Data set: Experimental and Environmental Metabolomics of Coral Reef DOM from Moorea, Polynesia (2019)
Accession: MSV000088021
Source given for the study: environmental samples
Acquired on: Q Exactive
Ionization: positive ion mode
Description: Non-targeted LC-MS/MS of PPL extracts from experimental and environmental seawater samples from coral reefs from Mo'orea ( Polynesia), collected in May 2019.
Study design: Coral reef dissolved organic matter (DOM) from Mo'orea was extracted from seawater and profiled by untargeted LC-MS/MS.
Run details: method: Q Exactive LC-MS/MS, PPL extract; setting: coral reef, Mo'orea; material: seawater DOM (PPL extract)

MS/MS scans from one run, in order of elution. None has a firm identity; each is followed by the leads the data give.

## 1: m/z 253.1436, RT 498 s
253.143 [100] [C14H21O4+ precursor]  207.138 [81] [C13H19O2+ (loss of CH2O2)]  197.081 [52] [C10H13O4+ (loss of C4H8)]  206.118 [46]  179.070 [24] [C10H11O3+ (loss of C4H10O)]  193.123 [23] [C12H17O2+ (loss of C2H4O2)]  175.112 [20] [C12H15O+ (loss of C2H6O3)]  221.118 [19] [C13H17O3+ (loss of CH4O)]  151.076 [18] [C9H11O2+ (loss of C5H10O2)]  133.101 [18] [C10H13+ (loss of C4H8O4)]
Call: C14H21O4+; most likely C14H20O4 as [M+H]+. No structure assigned. Confidence 0.90.

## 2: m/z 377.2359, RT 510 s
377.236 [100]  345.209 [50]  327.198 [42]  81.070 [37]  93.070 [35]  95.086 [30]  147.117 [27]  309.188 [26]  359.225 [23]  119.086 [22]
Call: Mass differences fit H2O to 359.225, CH4O to 345.209. Ranked ion formulas (unconfirmed): C19H37O5S+ 0.69. Top candidate: [M+H]+ of C19H36O5S. If C19H37O5S+: peaks explained: 359.225 C19H35O4S+, 345.209 C18H33O4S+, 327.198 C18H31O3S+, 309.188 C18H29O2S+, 147.117 C11H15+, 119.086 C9H11+, 95.086 C7H11+, 93.070 C7H9+, 81.070 C6H9+. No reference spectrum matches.

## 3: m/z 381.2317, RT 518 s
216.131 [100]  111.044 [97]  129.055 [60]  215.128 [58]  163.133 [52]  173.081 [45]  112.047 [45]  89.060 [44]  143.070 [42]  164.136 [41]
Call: Ion formula probably C17H34NO8+. The selected precursor is its M+1 isotope peak. Confidence 0.82.

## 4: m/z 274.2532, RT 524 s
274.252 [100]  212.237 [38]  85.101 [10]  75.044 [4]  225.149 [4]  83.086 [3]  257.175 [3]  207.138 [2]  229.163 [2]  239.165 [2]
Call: Composition C19H32N+; not identified further.

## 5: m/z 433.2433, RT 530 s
215.128 [100] [C11H19O4+]  111.044 [94] [C6H7O2+]  161.081 [80] [C7H13O4+]  143.070 [71] [C7H11O3+]  129.055 [62] [C6H9O3+]  201.112 [37] [C10H17O4+]  101.060 [29] [C5H9O2+]  115.075 [29] [C6H11O2+]  183.102 [23] [C10H15O3+]  147.065 [22] [C6H11O4+]
Call: C21H37O9+; most likely C21H36O9 as [M+H]+. No structure assigned. Confidence 0.75.

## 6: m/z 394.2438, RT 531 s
201.112 [100] [C10H17O4+ (loss of C8H19NO4)]  129.055 [66] [C6H9O3+]  303.144 [62]  103.039 [60] [C4H7O3+]  111.044 [59] [C6H7O2+]  147.065 [32] [C6H11O4+]  185.117 [28] [C10H17O3+]  101.060 [26] [C5H9O2+]  177.112 [26] [C8H17O4+]  231.159 [26] [C12H23O4+ (loss of C6H13NO4)]
Call: Tentatively CCCCCC(=O)OCCOCCOCCOC(=O)CCCCC(=O)O or a related isomer (C18H32O8, [M+NH4]+). Class: Carboxylic acids and derivatives. Confidence 0.51.

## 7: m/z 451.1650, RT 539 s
331.131 [100]  395.102 [50] [C15H25O8P2+ (loss of C4H8)]  175.016 [46] [C6H8O4P+]  451.162 [42] [C19H33O8P2+ precursor]  387.193 [31]  377.092 [30] [C15H23O7P2+ (loss of C4H10O)]  433.154 [30] [C19H31O7P2+ (loss of H2O)]  165.031 [28] [C5H10O4P+]  83.049 [26] [C5H7O+]  117.010 [22]
Call: Ion formula probably C19H33O8P2+. Confidence 0.61.

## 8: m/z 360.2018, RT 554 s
161.081 [100] [C7H13O4+ (loss of C10H17NO3)]  111.044 [95] [C6H7O2+]  143.070 [77] [C7H11O3+]  241.097 [15]  115.075 [14] [C6H11O2+]  283.108 [11]  129.055 [11] [C6H9O3+]  215.127 [5] [C11H19O4+ (loss of C6H11NO3)]  315.134 [4]  83.049 [4] [C5H7O+]
Call: Ion formula probably C17H30NO7+. Confidence 0.81.

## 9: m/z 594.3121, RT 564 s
155.070 [100] [C8H11O3+]  259.117 [28] [C12H19O6+]  87.044 [26] [C4H7O2+]  291.144 [17] [C13H23O7+]  173.081 [17] [C8H13O4+]  101.060 [14] [C5H9O2+]  119.071 [13] [C5H11O3+]  241.105 [13]  377.181 [13] [C17H29O9+]  345.154 [12] [C16H25O8+]
Call: Ion formula probably C27H48NO13+. Confidence 0.57.

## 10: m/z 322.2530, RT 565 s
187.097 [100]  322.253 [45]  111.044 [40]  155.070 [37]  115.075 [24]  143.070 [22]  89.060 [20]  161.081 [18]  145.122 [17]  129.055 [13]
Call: Low-mass fragments fit 145.122 C8H17O2+, 115.075 C6H11O2+, 111.044 C6H7O2+, 89.060 C4H9O2+. Possible markers: 89.060 (polyethylene glycol unit). Formula: undetermined. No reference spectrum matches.

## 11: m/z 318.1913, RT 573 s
177.091 [100]  209.117 [97] [C12H17O3+ (loss of C3H11NO3)]  149.096 [95] [C10H13O+ (loss of C5H15NO5)]  269.138 [79] [C14H21O5+ (loss of CH7NO)]  237.112 [76] [C13H17O4+ (loss of C2H11NO2)]  241.143 [37] [C13H21O4+ (loss of C2H7NO2)]  121.101 [33] [C9H13+ (loss of C6H15NO6)]  191.107 [19] [C12H15O2+ (loss of C3H13NO4)]  181.122 [19] [C11H17O2+ (loss of C4H11NO4)]  113.060 [15] [C6H9O2+]
Call: C15H28NO6+; most likely C15H24O6 as [M+NH4]+. No structure assigned. Confidence 1.00.

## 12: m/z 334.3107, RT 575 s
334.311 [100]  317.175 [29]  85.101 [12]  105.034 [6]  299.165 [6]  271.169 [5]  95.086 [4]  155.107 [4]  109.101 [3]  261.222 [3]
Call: Composition C22H40NO+; not identified further.

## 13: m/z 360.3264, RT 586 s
114.128 [100] [C7H16N+]  247.199 [60]  85.101 [45] [C6H13+]  114.091 [36] [C6H12NO+]  177.128 [32] [C12H17O+ (loss of C12H25N)]  163.112 [25] [C11H15O+ (loss of C13H27N)]  135.081 [25] [C9H11O+]  298.301 [20]  234.180 [17]  100.112 [14] [C6H14N+]
Call: C24H42NO+; most likely C24H41NO as [M+H]+. No structure assigned. Confidence 0.71.

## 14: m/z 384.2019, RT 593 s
207.102 [100] [C12H15O3+ (loss of C7H15NO4)]  111.044 [99] [C6H7O2+]  143.070 [64] [C7H11O3+]  215.128 [59] [C11H19O4+ (loss of C8H11NO3)]  107.049 [55] [C7H7O+]  115.075 [54] [C6H11O2+]  161.081 [52] [C7H13O4+]  335.149 [48] [C18H23O6+ (loss of CH7NO)]  129.055 [38] [C6H9O3+]  217.086 [34]
Call: Ion formula probably C19H30NO7+. Confidence 0.80.

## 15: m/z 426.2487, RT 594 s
215.127 [100] [C11H19O4+]  143.071 [73] [C7H11O3+]  161.082 [65] [C7H13O4+]  111.044 [56] [C6H7O2+]  107.086 [55] [C8H11+]  95.086 [48] [C7H11+]  155.107 [46] [C9H15O2+]  93.070 [46] [C7H9+]  115.075 [46] [C6H11O2+]  408.365 [43]
Call: Ion formula probably C22H36NO7+. Confidence 0.80.

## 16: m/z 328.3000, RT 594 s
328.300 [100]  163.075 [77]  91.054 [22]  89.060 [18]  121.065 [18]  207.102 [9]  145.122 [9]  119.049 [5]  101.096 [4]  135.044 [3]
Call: Low-mass fragments fit 121.065 C8H9O+, 91.054 C7H7+, 89.060 C4H9O2+. Possible markers: 91.054 (benzyl or tropylium), 89.060 (polyethylene glycol unit). Formula: undetermined. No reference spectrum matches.

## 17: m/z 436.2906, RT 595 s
129.018 [100] [C5H5O4+]  215.127 [63] [C11H19O4+]  185.081 [51] [C9H13O4+]  115.075 [42] [C6H11O2+]  436.295 [35] [C21H42NO8+ precursor]  111.044 [31] [C6H7O2+]  109.101 [24] [C8H13+]  95.086 [24] [C7H11+]  135.081 [23] [C9H11O+]  81.070 [23] [C6H9+]
Call: Ion formula probably C21H42NO8+. This ion alone may not settle the call. Confidence 0.61.

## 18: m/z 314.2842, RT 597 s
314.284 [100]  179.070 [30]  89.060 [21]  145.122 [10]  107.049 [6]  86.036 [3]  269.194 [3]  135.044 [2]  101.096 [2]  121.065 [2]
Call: Low-mass fragments fit 107.049 C7H7O+, 101.096 C6H13O+, 89.060 C4H9O2+. Possible markers: 89.060 (polyethylene glycol unit). Formula: undetermined. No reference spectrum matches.

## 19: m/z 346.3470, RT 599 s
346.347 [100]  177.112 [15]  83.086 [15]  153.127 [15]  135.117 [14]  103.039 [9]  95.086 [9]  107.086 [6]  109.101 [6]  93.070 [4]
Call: Low-mass fragments fit 135.117 C10H15+, 109.101 C8H13+, 107.086 C8H11+, 103.039 C4H7O3+, 95.086 C7H11+, 93.070 C7H9+, 83.086 C6H11+. Formula: undetermined. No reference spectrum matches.

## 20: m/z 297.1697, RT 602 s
237.091 [100]  121.065 [92] [C8H9O+ (loss of C8H16O4)]  149.096 [87] [C10H13O+ (loss of C6H12O4)]  135.044 [47] [C8H7O2+ (loss of C8H18O3)]  107.086 [32] [C8H11+ (loss of C8H14O5)]  93.070 [28] [C7H9+]  103.039 [22] [C4H7O3+ (loss of C12H18O2)]  95.086 [21] [C7H11+]  81.070 [21] [C6H9+]  109.101 [18] [C8H13+ (loss of C8H12O5)]
Call: Ion formula probably C16H25O5+. Confidence 0.82.

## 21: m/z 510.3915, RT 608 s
104.107 [100] [C5H14NO+]  510.392 [18] [C26H57NO6P+ precursor]  184.074 [14] [C5H15NO4P+]  86.097 [10] [C5H12N+]  125.000 [6] [C2H6O4P+]
Call: Likely the lipid LPC O-18:0 (C26H56NO6P, [M+H]+). Confidence 0.76.

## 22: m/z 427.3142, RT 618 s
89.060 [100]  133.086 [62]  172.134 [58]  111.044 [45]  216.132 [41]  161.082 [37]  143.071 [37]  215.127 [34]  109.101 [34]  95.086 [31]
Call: Low-mass fragments fit 172.134 C9H18NO2+, 161.082 C8H9N4+, 143.071 C7H11O3+, 133.086 C6H13O3+, 111.044 C6H7O2+, 109.101 C8H13+, 95.086 C7H11+, 89.060 C4H9O2+. Possible markers: 133.086 (polyethylene glycol unit), 89.060 (polyethylene glycol unit). Formula: undetermined. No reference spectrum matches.

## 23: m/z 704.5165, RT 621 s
89.060 [100] [C4H9O2+]  133.086 [60] [C6H13O3+]  85.101 [19] [C6H13+]  177.112 [16] [C8H17O4+]  87.044 [13] [C4H7O2+]  117.091 [9] [C6H13O2+]  121.101 [4] [C9H13+]  83.086 [4]  81.070 [4]  95.085 [3]
Call: Tentatively CCCCCCCCCCOCCOCCOCCOCCOCCOCCOCCOCCOCCOCCOCCOCCO or a related isomer (C34H70O13, [M+NH4]+). Class: Organooxygen compounds. Confidence 0.52.
Structure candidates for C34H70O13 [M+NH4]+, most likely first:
  CCCCCCCCCCOCCOCCOCCOCCOCCOCCOCCOCCOCCOCCOCCOCCO, p=52%
  not listed, p=48%

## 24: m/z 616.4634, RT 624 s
89.060 [100] [C4H9O2+]  133.086 [64] [C6H13O3+]  117.091 [17] [C6H13O2+]  85.101 [16] [C6H13+]  177.112 [16] [C8H17O4+]  149.096 [14] [C10H13O+]  119.086 [13] [C9H11+]  107.086 [12] [C8H11+]  95.086 [11] [C7H11+]  109.065 [11] [C7H9O+]
Call: Tentatively CCCCCCCCCCOCCOCCOCCOCCOCCOCCOCCOCCOCCOCCO or a related isomer (C30H62O11, [M+NH4]+). Class: Organooxygen compounds. Confidence 0.51.
Structure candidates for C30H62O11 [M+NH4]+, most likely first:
  CCCCCCCCCCOCCOCCOCCOCCOCCOCCOCCOCCOCCOCCO, p=35%
  not listed, p=65%

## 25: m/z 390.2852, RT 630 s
240.232 [100] [C15H30NO+ (loss of C5H10O5)]  95.086 [70] [C7H11+]  109.101 [52] [C8H13+]  81.070 [50] [C6H9+]  93.070 [34] [C7H9+]  133.101 [31] [C10H13+]  226.970 [30]  121.101 [29] [C9H13+]  107.086 [29] [C8H11+]  123.117 [29] [C9H15+]
Call: Ion formula probably C20H40NO6+. Confidence 0.57.

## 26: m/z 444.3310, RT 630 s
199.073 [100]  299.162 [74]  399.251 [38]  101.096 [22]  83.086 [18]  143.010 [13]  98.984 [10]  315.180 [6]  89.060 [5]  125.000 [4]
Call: C24H46NO6+; most likely C24H42O6 as [M+NH4]+. No structure assigned. Much of the strong signal is not assigned to this ion.

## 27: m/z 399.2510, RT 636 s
199.073 [100] [C6H16O5P+]  280.264 [62]  263.237 [43]  299.162 [36] [C12H28O6P+ (loss of C6H12O)]  83.086 [35] [C6H11+]  245.227 [32]  95.086 [31] [C7H11+]  101.096 [26] [C6H13O+]  81.070 [26] [C6H9+]  109.101 [23] [C8H13+]
Call: Tentatively Tri(butoxyethyl)phosphate, CCCCOCCOP(=O)(OCCOCCCC)OCCOCCCC (C18H39O7P, [M+H]+). Confidence 0.62.
Structure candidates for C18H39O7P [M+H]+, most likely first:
  Tri(butoxyethyl)phosphate, CCCCOCCOP(=O)(OCCOCCCC)OCCOCCCC, p=62%
  not listed, p=38%

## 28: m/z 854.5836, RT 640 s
89.060 [100] [C4H9O2+]  133.086 [54] [C6H13O3+]  87.044 [36] [C4H7O2+]  291.232 [25] [C19H31O2+]  247.206 [23] [C17H27O+]  85.101 [19] [C6H13+]  121.065 [16] [C8H9O+]  177.113 [12] [C8H17O4+]  147.081 [11] [C10H11O+]  131.070 [10] [C6H11O3+]
Call: Tentatively CCCCCCCCCc1ccc(OCCOCCOCCOCCOCCOCCOCCOCCOCCOCCOCCOCCOCCOCCO)cc1 or a related isomer (C43H80O15, [M+NH4]+). Confidence 0.52.
Structure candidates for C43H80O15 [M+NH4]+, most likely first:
  CCCCCCCCCc1ccc(OCCOCCOCCOCCOCCOCCOCCOCCOCCOCCOCCOCCOCCOCCO)cc1, p=33%
  CCC(C)CCC(CC)c1ccc(OCCOCCOCCOCCOCCOCCOCCOCCOCCOCCOCCOCCOCCOCCO)cc1, p=6%
  CCCCCCC(C)(C)c1ccc(OCCOCCOCCOCCOCCOCCOCCOCCOCCOCCOCCOCCOCCOCCO)cc1, p=4%
  not listed, p=57%

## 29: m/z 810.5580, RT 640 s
89.060 [100] [C4H9O2+]  133.086 [60] [C6H13O3+]  87.044 [33] [C4H7O2+]  291.232 [25] [C19H31O2+]  247.206 [23] [C17H27O+]  85.101 [18] [C6H13+]  121.065 [14] [C8H9O+]  147.081 [11] [C10H11O+]  177.112 [11] [C8H17O4+]  131.070 [9] [C6H11O3+]
Call: Tentatively CCCCCCCCCc1ccc(OCCOCCOCCOCCOCCOCCOCCOCCOCCOCCOCCOCCOCCO)cc1 or a related isomer (C41H76O14, [M+NH4]+). Confidence 0.52.
Structure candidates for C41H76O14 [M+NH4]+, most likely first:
  CCCCCCCCCc1ccc(OCCOCCOCCOCCOCCOCCOCCOCCOCCOCCOCCOCCOCCO)cc1, p=23%
  CCCCCCC(C)(C)c1ccc(OCCOCCOCCOCCOCCOCCOCCOCCOCCOCCOCCOCCOCCO)cc1, p=5%
  CCC(C)CCC(CC)c1ccc(OCCOCCOCCOCCOCCOCCOCCOCCOCCOCCOCCOCCOCCO)cc1, p=5%
  CCCCCC(C)(CC)c1ccc(OCCOCCOCCOCCOCCOCCOCCOCCOCCOCCOCCOCCOCCO)cc1, p=3%
  not listed, p=64%

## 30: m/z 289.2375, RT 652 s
87.044 [100] [C4H7O2+]  171.138 [24] [C10H19O2+ (loss of C6H14O2)]  111.117 [22] [C8H15+ (loss of C8H18O4)]  161.117 [19] [C8H17O3+ (loss of C8H16O)]  127.112 [16] [C8H15O+ (loss of C8H18O3)]  109.101 [15] [C8H13+ (loss of C8H20O4)]  89.060 [14]  129.128 [12] [C8H17O+ (loss of C8H16O3)]  83.086 [11] [C6H11+]  271.207 [8]
Call: C16H33O4+; most likely C16H32O4 as [M+H]+. No structure assigned. Confidence 0.76.

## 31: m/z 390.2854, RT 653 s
213.185 [100] [C13H25O2+ (loss of C7H15NO4)]  111.044 [76] [C6H7O2+]  143.071 [57] [C7H11O3+]  115.075 [56] [C6H11O2+]  161.081 [53] [C7H13O4+]  139.112 [48] [C9H15O+]  171.138 [44] [C10H19O2+]  129.054 [40] [C6H9O3+]  345.225 [39]  81.070 [37] [C6H9+]
Call: C20H40NO6+; most likely C20H36O6 as [M+NH4]+. No structure assigned. This scan alone may not settle the call. Confidence 0.79.

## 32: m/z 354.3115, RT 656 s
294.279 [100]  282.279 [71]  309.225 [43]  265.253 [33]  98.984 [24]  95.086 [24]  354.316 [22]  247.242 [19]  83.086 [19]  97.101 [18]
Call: Low-mass fragments fit 97.101 C7H13+, 95.086 C7H11+, 83.086 C6H11+. Formula: undetermined. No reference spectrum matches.

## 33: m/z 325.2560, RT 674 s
325.257 [100] [C20H37OS+ precursor]  95.086 [11] [C7H11+]  109.101 [11] [C8H13+]  81.070 [8] [C6H9+]  123.117 [7] [C9H15+]  137.132 [4] [C10H17+ (loss of C10H20OS)]  97.101 [4] [C7H13+]  83.086 [4] [C6H11+]  275.273 [4] [C20H35+ (loss of H2OS)]  121.101 [3] [C9H13+]
Call: Ion formula probably C20H37OS+. Confidence 0.53.

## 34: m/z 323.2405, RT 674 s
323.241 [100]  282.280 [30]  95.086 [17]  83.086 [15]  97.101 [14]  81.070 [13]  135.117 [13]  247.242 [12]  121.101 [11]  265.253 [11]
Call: Low-mass fragments fit 135.117 C10H15+, 121.101 C9H13+, 97.101 C7H13+, 95.086 C7H11+, 83.086 C6H11+, 81.070 C6H9+. Formula: undetermined. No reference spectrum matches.
